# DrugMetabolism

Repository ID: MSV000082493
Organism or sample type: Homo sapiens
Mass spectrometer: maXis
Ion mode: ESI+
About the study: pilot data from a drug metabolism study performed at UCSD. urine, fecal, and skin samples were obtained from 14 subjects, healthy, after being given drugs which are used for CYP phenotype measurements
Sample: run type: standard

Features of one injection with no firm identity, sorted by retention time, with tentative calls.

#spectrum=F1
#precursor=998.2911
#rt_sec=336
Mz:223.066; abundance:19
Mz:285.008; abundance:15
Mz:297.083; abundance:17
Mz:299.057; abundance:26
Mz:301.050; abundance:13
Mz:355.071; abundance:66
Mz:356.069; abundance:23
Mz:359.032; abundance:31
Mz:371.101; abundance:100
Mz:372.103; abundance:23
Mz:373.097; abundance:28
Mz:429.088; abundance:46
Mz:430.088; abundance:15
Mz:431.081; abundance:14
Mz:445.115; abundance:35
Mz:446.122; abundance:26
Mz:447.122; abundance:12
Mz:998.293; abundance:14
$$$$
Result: Reads as siloxane background ion. This scan alone may not settle the call.

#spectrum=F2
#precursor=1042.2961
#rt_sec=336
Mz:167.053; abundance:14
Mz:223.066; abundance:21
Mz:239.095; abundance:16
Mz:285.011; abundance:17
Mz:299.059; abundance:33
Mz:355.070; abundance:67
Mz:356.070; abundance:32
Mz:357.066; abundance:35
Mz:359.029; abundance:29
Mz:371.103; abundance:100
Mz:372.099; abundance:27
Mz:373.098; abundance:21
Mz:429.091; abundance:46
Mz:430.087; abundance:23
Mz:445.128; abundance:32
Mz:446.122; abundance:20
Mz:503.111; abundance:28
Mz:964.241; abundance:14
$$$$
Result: Reads as siloxane background ion.

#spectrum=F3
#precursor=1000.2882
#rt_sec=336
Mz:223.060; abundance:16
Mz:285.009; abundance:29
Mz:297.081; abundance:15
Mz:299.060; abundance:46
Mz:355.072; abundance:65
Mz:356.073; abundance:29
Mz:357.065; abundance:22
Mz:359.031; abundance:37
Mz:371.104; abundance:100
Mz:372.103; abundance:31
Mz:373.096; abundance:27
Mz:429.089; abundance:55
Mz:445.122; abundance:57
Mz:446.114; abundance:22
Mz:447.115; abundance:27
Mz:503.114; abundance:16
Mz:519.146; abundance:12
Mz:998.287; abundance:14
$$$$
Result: Reads as siloxane background ion. This scan alone may not settle the call.

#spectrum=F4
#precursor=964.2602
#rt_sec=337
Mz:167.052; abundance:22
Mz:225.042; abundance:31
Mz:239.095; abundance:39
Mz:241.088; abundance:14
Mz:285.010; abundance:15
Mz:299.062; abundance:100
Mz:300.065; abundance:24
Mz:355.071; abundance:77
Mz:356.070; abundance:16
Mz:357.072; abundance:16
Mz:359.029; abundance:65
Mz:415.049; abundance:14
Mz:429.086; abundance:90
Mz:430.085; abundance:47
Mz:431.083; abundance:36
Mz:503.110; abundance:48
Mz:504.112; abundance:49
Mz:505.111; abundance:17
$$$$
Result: Reads as siloxane background ion.

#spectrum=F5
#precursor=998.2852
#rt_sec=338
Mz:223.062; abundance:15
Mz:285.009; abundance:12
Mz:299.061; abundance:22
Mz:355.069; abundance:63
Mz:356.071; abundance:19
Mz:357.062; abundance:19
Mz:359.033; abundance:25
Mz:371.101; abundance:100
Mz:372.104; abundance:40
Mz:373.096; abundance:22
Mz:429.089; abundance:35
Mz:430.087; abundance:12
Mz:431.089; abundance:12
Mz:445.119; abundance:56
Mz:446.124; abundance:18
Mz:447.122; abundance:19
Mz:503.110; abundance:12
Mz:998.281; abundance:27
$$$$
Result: Reads as siloxane background ion.

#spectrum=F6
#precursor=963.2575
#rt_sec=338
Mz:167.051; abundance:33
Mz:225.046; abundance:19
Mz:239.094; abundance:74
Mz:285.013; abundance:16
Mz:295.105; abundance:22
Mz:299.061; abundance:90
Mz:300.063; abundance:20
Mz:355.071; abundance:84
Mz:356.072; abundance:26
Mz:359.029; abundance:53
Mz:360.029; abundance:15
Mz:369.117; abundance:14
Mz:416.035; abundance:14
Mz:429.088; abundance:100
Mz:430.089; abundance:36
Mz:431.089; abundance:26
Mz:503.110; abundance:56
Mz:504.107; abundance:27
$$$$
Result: Reads as siloxane background ion.

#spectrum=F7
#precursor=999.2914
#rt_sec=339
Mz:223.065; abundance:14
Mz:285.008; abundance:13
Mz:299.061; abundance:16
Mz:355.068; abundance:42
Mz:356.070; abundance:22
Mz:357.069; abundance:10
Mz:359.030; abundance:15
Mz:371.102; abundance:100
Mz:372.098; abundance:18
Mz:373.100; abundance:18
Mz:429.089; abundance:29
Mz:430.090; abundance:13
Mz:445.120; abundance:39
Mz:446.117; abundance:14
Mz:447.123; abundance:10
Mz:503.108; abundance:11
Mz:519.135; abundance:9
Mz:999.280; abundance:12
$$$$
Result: Reads as siloxane background ion.

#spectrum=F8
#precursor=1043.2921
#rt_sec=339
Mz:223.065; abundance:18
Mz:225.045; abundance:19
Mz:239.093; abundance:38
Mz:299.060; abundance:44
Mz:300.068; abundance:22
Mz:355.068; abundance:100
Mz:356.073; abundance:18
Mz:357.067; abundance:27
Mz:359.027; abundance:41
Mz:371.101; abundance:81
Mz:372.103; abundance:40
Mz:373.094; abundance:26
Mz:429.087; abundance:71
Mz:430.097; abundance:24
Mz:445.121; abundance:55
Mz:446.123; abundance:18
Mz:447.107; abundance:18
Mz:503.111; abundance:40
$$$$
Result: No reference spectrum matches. Formula: undetermined.

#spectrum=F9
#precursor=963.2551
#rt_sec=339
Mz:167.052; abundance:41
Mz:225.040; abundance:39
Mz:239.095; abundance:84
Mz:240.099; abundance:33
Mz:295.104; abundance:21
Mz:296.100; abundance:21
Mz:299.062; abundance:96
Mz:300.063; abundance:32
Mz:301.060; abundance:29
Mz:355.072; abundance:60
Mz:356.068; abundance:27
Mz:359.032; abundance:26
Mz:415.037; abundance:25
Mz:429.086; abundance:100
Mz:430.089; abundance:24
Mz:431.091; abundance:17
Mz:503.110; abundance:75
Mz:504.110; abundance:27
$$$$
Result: Reads as siloxane background ion.

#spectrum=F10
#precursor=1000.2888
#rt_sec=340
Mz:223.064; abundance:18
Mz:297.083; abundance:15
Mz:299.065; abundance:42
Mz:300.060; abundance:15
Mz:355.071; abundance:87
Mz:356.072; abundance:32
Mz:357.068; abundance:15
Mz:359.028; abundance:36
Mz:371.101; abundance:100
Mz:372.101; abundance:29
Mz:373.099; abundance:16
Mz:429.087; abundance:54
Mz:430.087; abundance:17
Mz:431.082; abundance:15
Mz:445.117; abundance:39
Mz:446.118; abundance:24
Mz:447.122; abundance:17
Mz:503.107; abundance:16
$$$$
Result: Reads as siloxane background ion.

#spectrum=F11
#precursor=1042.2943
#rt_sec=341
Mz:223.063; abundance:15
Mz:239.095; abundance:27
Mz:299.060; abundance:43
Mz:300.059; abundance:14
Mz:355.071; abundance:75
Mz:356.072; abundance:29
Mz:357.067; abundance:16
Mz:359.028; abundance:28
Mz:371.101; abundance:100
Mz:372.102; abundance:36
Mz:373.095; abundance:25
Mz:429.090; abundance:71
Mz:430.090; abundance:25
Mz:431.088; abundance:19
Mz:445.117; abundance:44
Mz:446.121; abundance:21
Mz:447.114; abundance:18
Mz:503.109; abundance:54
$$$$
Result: Reads as siloxane background ion.

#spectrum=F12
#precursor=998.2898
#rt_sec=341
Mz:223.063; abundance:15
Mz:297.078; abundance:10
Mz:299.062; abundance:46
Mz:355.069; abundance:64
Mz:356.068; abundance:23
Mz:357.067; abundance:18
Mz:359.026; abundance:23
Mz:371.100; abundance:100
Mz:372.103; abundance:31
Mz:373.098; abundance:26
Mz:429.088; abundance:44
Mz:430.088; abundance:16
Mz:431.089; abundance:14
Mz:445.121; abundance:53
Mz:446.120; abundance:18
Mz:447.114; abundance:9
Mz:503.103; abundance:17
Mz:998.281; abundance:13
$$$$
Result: Reads as siloxane background ion.

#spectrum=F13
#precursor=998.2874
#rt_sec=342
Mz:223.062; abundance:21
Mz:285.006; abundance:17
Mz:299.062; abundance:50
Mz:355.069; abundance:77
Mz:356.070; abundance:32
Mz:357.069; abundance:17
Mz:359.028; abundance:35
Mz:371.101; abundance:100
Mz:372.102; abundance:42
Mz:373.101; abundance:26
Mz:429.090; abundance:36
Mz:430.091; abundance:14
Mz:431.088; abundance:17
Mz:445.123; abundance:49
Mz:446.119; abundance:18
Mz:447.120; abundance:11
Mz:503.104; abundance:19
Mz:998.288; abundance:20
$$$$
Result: Reads as siloxane background ion.

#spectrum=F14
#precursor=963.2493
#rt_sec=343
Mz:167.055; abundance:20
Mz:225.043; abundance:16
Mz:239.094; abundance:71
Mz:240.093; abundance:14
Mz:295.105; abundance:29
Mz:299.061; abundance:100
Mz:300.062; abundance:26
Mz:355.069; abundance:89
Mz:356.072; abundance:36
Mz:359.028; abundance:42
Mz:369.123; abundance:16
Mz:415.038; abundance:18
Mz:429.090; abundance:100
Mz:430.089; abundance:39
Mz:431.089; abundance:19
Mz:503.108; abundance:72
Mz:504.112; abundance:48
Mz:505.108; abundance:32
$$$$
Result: Reads as siloxane background ion.

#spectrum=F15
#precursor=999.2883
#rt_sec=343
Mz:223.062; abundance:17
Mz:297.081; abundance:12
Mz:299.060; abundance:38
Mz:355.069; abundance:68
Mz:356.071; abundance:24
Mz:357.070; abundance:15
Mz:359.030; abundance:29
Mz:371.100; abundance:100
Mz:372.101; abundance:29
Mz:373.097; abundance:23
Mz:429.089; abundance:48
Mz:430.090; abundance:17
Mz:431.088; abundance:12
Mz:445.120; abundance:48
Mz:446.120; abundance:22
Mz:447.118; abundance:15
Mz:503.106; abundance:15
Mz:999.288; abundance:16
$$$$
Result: Reads as siloxane background ion.

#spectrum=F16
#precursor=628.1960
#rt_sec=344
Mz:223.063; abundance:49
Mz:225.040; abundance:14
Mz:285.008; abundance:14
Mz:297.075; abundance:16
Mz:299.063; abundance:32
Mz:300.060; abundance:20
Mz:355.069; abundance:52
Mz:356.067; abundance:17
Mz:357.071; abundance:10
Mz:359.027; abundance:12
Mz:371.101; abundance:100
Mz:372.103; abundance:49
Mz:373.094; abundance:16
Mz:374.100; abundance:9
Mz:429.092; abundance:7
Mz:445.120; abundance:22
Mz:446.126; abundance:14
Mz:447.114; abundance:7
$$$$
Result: Reads as siloxane background ion.

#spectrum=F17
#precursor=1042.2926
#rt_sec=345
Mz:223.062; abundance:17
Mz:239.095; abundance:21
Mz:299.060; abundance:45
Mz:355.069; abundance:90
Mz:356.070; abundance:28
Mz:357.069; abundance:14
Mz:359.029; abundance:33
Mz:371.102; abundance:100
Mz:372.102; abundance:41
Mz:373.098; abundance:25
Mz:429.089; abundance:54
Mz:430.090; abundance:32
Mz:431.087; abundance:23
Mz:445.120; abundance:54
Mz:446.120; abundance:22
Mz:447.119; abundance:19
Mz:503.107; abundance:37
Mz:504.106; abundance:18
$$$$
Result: Reads as siloxane background ion.

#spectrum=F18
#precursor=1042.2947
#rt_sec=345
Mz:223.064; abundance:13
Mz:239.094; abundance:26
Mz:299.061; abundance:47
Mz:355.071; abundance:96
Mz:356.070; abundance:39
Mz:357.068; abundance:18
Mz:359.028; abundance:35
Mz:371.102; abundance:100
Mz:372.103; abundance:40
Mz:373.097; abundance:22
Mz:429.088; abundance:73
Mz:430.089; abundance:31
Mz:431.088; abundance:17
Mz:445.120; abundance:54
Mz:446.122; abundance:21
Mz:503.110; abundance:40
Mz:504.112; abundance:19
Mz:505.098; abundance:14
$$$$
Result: Reads as siloxane background ion.

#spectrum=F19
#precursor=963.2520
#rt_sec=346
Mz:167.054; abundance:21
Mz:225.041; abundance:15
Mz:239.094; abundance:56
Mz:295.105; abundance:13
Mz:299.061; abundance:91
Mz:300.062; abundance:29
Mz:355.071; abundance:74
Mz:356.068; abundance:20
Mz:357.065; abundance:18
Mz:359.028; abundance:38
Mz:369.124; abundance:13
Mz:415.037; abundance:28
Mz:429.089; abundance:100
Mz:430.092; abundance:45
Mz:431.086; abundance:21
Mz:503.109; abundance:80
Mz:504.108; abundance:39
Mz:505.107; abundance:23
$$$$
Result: Reads as siloxane background ion.

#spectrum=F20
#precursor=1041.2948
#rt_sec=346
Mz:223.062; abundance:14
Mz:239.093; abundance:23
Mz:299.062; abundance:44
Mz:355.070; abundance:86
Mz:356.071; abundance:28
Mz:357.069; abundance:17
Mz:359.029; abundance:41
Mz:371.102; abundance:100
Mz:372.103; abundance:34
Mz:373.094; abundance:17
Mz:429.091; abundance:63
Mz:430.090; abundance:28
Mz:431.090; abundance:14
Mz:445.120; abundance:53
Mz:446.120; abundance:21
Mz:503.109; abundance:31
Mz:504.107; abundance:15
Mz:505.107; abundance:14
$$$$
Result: Reads as siloxane background ion.

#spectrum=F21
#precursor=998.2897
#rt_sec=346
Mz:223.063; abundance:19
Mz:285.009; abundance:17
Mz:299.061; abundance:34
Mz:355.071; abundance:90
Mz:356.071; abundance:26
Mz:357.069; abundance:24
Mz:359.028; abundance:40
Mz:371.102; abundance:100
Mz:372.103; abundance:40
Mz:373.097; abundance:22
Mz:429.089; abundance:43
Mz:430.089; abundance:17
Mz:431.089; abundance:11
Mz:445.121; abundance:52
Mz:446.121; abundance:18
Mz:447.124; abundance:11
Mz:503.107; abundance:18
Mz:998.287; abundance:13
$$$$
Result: Reads as siloxane background ion.

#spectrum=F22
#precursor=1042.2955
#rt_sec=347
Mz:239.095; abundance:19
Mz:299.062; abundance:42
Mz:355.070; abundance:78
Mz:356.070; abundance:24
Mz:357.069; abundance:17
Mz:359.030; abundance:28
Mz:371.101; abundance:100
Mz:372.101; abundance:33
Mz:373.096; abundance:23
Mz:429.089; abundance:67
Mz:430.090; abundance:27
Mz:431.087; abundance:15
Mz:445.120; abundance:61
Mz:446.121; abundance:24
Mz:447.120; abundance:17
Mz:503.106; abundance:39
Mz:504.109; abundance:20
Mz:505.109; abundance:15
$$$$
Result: Reads as siloxane background ion.

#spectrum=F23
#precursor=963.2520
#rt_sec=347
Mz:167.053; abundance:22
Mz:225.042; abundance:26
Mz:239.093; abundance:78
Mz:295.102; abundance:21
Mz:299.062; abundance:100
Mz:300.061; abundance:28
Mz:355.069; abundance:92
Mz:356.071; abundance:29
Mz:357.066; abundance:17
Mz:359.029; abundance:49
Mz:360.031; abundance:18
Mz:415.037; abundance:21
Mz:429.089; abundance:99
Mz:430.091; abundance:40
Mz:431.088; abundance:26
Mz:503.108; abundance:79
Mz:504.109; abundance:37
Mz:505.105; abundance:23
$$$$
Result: Reads as siloxane background ion.

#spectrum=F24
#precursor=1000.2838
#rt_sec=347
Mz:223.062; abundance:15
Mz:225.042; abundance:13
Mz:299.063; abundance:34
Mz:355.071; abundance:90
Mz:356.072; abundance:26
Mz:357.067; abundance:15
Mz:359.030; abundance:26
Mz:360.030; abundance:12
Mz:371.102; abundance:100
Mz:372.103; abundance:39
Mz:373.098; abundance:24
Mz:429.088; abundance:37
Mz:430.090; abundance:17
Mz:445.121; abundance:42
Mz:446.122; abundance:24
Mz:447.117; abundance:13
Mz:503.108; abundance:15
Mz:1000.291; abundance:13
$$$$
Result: Reads as siloxane background ion. This scan alone may not settle the call.

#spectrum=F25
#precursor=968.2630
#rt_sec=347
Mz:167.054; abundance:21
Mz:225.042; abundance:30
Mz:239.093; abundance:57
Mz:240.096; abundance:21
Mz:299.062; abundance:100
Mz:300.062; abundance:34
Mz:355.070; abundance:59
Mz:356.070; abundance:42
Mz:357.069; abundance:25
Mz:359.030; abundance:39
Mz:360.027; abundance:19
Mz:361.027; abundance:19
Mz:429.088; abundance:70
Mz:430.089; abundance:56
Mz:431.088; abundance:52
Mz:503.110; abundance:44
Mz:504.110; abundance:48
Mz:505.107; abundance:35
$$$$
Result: Reads as siloxane background ion. This scan alone may not settle the call.
